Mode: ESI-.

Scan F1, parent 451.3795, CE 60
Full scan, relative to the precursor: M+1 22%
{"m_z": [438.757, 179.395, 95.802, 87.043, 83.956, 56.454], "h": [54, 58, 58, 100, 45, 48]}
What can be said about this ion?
Tentative composition C28H51O4-. Some main peaks are unassigned, so the spectrum may be mixed. It comes off at 620 s.

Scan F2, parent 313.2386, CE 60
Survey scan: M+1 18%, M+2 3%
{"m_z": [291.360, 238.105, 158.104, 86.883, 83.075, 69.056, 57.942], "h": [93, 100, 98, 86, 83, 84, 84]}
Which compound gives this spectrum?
Tentative composition C18H33O4-. Some main peaks are unassigned, so the spectrum may be mixed. It comes off at 341 s.

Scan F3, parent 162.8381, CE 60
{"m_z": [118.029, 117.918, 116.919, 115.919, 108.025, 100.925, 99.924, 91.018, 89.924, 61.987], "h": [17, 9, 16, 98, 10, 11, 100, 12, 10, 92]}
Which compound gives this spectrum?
Reads as inorganic or metal-containing ion. Confidence 0.80. It comes off at 495 s.

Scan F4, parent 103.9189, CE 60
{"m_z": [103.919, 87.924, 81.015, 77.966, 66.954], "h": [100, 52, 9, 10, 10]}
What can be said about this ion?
Reads as inorganic or metal-containing ion. Confidence 0.65. It comes off at 296 s.

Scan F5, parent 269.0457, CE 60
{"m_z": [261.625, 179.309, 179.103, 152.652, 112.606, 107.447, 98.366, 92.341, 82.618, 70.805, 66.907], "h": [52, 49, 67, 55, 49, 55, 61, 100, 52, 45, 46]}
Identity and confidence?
Tentative composition C15H9O5-. This ion alone may not settle the call. Some main peaks are unassigned, so the spectrum may be mixed. It comes off at 256 s.

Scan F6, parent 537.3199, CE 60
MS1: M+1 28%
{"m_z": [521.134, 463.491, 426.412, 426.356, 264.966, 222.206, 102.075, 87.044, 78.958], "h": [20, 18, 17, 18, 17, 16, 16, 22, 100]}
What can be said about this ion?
Tentative composition C26H50O9P-. Some main peaks are unassigned, so the spectrum may be mixed. It comes off at 537 s.

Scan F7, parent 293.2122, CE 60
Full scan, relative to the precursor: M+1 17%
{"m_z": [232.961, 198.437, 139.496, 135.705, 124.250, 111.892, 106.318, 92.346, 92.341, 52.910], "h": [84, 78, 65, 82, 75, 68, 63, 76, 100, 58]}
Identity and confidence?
Tentative composition C18H29O3-. This ion alone may not settle the call. Some main peaks are unassigned, so the spectrum may be mixed. It comes off at 415 s.

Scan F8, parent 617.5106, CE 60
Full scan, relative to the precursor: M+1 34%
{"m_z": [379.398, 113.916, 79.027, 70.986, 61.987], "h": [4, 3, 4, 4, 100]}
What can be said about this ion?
Reads as inorganic or metal-containing ion. Confidence 0.65. It comes off at 627 s.

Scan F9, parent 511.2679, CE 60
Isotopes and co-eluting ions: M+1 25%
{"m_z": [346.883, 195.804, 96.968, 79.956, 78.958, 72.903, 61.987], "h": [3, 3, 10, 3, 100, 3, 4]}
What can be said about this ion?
Tentative composition C23H44O10P-. It comes off at 465 s.

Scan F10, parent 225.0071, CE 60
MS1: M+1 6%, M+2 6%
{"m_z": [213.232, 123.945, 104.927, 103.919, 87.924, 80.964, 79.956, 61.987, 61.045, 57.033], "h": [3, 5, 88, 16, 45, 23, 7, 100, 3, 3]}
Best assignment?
Reads as inorganic or metal-containing ion. Confidence 0.80. It comes off at 95 s.

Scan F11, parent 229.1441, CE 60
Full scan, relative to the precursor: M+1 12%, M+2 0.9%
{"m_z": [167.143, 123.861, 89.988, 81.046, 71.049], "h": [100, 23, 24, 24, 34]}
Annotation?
Tentative composition C12H21O4-. It comes off at 265 s.

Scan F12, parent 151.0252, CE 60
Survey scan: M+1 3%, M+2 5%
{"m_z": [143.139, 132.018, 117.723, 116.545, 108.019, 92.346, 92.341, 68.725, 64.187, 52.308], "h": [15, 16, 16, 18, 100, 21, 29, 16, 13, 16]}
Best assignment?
Tentative composition C4H7O6-. Some main peaks are unassigned, so the spectrum may be mixed. It comes off at 158 s.

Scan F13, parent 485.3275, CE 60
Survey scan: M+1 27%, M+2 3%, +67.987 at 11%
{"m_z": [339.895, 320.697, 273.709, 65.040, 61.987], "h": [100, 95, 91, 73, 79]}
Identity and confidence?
Tentative composition C30H45O5-. Some main peaks are unassigned, so the spectrum may be mixed. It comes off at 343 s.

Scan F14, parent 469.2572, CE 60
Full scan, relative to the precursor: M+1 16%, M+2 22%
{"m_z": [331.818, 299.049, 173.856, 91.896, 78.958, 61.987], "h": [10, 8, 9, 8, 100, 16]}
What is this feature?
Tentative composition C21H42O9P-. It comes off at 638 s.

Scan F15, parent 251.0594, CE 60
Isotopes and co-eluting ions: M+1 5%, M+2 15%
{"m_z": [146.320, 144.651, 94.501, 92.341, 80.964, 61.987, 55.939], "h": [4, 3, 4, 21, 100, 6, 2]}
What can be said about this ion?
Composition C9H15O6S-; not identified further. A better scan would help confirm this. It comes off at 213 s.

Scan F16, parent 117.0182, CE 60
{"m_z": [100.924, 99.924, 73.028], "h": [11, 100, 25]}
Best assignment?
Reads as inorganic or metal-containing ion. Confidence 0.80. The spectrum may be mixed. It comes off at 156 s.

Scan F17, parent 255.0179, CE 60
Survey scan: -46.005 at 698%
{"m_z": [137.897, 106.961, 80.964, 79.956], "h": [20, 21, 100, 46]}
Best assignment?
Reads as inorganic or metal-containing ion. Confidence 0.65. It comes off at 87 s.

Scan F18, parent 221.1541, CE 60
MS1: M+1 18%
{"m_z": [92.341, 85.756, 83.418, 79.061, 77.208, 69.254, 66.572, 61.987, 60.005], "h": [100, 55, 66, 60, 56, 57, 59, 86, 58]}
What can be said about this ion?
Tentative composition C14H21O2-. Possibly formed in the source. Some main peaks are unassigned, so the spectrum may be mixed. It comes off at 337 s.

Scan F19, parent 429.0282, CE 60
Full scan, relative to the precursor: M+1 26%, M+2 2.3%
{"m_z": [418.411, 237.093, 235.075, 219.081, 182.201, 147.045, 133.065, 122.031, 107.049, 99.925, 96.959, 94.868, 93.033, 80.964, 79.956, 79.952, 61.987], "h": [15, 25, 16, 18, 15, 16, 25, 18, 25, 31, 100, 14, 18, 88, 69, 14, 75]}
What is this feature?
Reads as inorganic or metal-containing ion. Confidence 0.80. It comes off at 214 s.

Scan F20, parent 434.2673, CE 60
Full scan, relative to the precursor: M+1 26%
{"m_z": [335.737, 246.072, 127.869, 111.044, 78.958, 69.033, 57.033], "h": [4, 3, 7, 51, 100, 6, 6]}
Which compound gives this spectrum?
Tentative composition C21H41NO6P-. This ion alone may not settle the call. It comes off at 406 s.

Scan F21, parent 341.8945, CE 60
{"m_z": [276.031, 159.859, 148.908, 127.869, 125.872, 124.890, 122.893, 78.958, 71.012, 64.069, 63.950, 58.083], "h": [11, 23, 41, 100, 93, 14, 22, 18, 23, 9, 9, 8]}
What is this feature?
Reads as inorganic or metal-containing ion. Confidence 0.65. It comes off at 78 s.

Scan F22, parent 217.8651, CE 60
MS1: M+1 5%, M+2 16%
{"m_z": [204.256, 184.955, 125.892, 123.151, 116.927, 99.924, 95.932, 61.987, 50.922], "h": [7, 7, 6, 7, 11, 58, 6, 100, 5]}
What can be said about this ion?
Reads as inorganic or metal-containing ion. Confidence 0.65. It comes off at 504 s.

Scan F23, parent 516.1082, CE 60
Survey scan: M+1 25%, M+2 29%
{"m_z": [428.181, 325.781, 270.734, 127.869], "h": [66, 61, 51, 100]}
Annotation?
Reads as inorganic or metal-containing ion. Confidence 0.65. It comes off at 590 s.

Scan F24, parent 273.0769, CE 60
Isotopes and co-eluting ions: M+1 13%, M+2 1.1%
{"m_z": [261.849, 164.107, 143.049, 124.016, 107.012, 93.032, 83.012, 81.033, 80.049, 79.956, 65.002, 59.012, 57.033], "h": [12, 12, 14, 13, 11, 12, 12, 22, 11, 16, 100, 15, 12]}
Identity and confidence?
Composition C15H13O5-; not identified further. It comes off at 246 s.

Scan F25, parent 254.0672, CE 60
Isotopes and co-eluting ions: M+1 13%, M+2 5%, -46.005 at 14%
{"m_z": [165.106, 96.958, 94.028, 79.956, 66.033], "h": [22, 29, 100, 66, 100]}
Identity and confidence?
Tentative composition C11H12NO6-. It comes off at 175 s.

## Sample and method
Organism or sample type: Rattus norvegicus
MS platform: Thermo Q Exactive Orbitrap
Preparation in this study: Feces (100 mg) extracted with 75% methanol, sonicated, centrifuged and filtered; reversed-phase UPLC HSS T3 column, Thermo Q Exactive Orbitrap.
Health: healthy control
Material: feces
Treatment: normal saline (control)
Sample metadata: sample source: normal saline; chromatography: Reversed phase; ACQUITY UPLC HSS T3 (100 x 2.1mm, 1.8um)
Dataset: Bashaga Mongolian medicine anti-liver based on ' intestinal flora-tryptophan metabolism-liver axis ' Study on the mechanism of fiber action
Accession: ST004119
